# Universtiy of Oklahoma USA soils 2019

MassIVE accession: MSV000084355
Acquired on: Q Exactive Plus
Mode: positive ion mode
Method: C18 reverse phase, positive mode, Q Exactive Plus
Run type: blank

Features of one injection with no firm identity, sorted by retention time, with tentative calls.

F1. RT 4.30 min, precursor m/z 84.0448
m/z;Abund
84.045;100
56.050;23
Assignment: C4H6NO+; most likely C4H5NO as [M+H]+. No structure assigned. A better scan would help confirm this. (p = 0.75).
Fragment ions: 56.050 C3H6N+ (loss of CO); 84.045 C4H6NO+ (precursor)

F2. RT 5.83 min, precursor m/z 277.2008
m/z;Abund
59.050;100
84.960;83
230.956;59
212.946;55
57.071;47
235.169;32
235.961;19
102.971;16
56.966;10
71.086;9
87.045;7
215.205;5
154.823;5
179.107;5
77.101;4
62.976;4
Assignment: Tentative composition C14H29O5+. Much of the strong signal is not assigned to this ion.

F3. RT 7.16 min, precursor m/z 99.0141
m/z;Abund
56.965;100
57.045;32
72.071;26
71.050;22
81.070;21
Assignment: No confident match or formula.

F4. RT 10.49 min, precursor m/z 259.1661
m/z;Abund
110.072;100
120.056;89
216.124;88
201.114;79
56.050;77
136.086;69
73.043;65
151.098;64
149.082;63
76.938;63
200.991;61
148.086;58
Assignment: Tentative composition C13H19N6+. Another ion of the same compound would help confirm this. (p = 0.58).
Fragment ions: 56.050 C3H6N+; 110.072 C5H8N3+ (loss of C8H11N3); 120.056 C6H6N3+ (loss of C7H13N3); 136.086 C7H10N3+ (loss of C6H9N3); 149.082 C7H9N4+ (loss of C6H10N2); 151.098 C7H11N4+ (loss of C6H8N2); 201.114 C11H13N4+ (loss of C2H6N2)

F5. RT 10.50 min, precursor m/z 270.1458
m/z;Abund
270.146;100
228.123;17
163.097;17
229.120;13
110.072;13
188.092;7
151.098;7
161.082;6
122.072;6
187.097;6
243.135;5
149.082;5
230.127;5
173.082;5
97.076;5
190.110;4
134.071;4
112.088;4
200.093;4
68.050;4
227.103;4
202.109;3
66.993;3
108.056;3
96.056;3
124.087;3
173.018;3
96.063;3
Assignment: Mass differences fit HCN to 243.135, C6H10O4 to 124.087. Low-mass fragments fit 151.098 C7H11N4+, 134.071 C7H8N3+, 124.087 C6H10N3+, 110.072 C5H8N3+, 108.056 C5H6N3+, 97.076 C5H9N2+, 96.056 C4H6N3+, 68.050 C4H6N+.

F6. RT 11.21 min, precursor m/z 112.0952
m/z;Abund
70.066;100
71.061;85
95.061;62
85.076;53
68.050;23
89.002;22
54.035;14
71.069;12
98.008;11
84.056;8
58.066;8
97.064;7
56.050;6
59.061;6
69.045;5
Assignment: Tentative composition C6H11N2+. What was isolated is the M+1 isotope of that ion. (p = 0.80)
